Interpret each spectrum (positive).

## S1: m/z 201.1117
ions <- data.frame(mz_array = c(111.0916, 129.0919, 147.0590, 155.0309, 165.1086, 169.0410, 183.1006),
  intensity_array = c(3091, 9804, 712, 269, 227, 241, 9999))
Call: Tentative composition C10H17O4+. A better scan would help confirm this. It comes off at 449 s.
Annotated peaks: 129.0919 C7H13O2+; 183.1006 C10H15O3+

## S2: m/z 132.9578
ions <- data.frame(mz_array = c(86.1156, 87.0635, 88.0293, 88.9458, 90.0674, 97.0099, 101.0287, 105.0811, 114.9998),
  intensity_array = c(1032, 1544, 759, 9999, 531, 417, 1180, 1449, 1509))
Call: Likely inorganic or metal-containing ion. A better scan would help confirm this. It comes off at 452 s.

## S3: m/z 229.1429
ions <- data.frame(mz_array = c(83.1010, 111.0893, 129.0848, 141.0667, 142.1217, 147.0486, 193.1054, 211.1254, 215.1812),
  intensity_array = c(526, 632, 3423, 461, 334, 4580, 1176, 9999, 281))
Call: Tentative composition C12H21O4+. A better scan would help confirm this. Some main peaks are unassigned, so the spectrum may be mixed. It comes off at 452 s.

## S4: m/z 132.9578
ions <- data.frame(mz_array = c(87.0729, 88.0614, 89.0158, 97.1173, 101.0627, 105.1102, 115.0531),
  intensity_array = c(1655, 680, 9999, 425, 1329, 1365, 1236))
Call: Likely inorganic or metal-containing ion. A better scan would help confirm this. It comes off at 453 s.

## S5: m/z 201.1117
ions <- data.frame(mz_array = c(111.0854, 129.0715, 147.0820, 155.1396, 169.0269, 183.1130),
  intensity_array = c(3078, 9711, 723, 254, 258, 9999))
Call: Tentative composition C10H17O4+. A better scan would help confirm this. Some main peaks are unassigned, so the spectrum may be mixed. It comes off at 446 s.

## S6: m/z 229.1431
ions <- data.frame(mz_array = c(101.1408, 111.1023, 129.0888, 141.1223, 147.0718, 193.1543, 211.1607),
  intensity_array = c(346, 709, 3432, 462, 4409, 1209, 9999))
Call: Tentative composition C12H21O4+. A better scan would help confirm this. Some main peaks are unassigned, so the spectrum may be mixed. It comes off at 445 s.

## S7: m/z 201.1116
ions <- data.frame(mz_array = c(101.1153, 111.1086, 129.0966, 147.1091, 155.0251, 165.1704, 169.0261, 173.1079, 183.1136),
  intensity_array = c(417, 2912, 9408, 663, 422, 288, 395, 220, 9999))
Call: Tentative composition C10H17O4+. A better scan would help confirm this. Some main peaks are unassigned, so the spectrum may be mixed. It comes off at 452 s.

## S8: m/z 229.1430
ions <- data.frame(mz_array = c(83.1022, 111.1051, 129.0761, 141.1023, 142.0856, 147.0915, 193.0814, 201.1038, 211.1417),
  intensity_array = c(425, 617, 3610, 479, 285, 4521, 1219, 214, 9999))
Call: Tentative composition C12H21O4+. A better scan would help confirm this. Some main peaks are unassigned, so the spectrum may be mixed. It comes off at 450 s.

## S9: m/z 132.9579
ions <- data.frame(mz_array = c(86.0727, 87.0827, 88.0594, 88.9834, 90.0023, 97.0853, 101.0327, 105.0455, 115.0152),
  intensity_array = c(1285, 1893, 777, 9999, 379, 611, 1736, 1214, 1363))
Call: Likely inorganic or metal-containing ion. A better scan would help confirm this. It comes off at 454 s.

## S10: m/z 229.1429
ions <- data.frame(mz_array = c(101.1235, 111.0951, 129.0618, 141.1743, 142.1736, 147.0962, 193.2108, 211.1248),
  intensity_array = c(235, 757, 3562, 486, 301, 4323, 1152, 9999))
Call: Tentative composition C12H21O4+. A better scan would help confirm this. Some main peaks are unassigned, so the spectrum may be mixed. It comes off at 446 s.

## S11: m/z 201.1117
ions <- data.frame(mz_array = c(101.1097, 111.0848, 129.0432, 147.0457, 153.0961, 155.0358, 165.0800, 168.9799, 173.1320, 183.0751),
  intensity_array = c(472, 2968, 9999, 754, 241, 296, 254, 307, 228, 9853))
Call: Tentative composition C10H17O4+. A better scan would help confirm this. Some main peaks are unassigned, so the spectrum may be mixed. It comes off at 450 s.

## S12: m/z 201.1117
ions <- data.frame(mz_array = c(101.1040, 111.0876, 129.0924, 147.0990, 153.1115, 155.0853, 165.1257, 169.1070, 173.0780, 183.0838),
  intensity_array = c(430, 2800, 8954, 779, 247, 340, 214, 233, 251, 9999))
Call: Tentative composition C10H17O4+. A better scan would help confirm this. Some main peaks are unassigned, so the spectrum may be mixed. It comes off at 444 s.

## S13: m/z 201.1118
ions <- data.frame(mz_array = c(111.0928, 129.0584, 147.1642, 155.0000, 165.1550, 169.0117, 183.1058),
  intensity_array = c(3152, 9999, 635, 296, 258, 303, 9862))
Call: Tentative composition C10H17O4+. A better scan would help confirm this. Some main peaks are unassigned, so the spectrum may be mixed. It comes off at 445 s.

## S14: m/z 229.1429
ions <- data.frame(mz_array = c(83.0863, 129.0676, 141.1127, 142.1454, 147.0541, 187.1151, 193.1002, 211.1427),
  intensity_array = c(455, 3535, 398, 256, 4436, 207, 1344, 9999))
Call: Tentative composition C12H21O4+. A better scan would help confirm this. Some main peaks are unassigned, so the spectrum may be mixed. It comes off at 449 s.

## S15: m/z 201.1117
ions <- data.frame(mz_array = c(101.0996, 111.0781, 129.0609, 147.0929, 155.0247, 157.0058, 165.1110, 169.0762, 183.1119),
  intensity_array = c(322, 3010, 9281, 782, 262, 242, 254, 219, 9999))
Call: Tentative composition C10H17O4+. A better scan would help confirm this. Some main peaks are unassigned, so the spectrum may be mixed. It comes off at 451 s.

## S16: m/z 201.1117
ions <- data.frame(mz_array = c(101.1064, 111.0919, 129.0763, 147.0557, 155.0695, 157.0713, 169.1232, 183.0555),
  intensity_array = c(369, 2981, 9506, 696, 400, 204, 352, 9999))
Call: Tentative composition C10H17O4+. A better scan would help confirm this. Some main peaks are unassigned, so the spectrum may be mixed. It comes off at 453 s.

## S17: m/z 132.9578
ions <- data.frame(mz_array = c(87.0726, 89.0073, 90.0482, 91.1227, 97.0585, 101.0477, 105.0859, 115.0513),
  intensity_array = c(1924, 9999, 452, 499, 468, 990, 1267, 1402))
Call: Likely inorganic or metal-containing ion. A better scan would help confirm this. It comes off at 451 s.

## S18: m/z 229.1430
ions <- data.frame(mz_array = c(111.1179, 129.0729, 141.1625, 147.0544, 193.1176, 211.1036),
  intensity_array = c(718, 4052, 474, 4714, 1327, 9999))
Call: The ion is C12H21O4+. A better scan would help confirm this. Some main peaks are unassigned, so the spectrum may be mixed. It comes off at 447 s.

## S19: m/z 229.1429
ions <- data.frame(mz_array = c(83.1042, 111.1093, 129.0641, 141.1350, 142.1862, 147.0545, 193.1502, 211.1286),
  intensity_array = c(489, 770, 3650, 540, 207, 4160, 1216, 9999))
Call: Tentative composition C12H21O4+. A better scan would help confirm this. It comes off at 448 s.

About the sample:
Species: Homo sapiens
Instrument: LTQ Orbitrap Velos (Thermo Scientific)
Study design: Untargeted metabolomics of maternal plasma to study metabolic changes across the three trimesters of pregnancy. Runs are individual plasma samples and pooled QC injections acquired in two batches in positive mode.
Material: maternal plasma
Dataset: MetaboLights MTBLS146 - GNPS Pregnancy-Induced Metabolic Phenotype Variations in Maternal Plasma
Tags: Homo sapiens
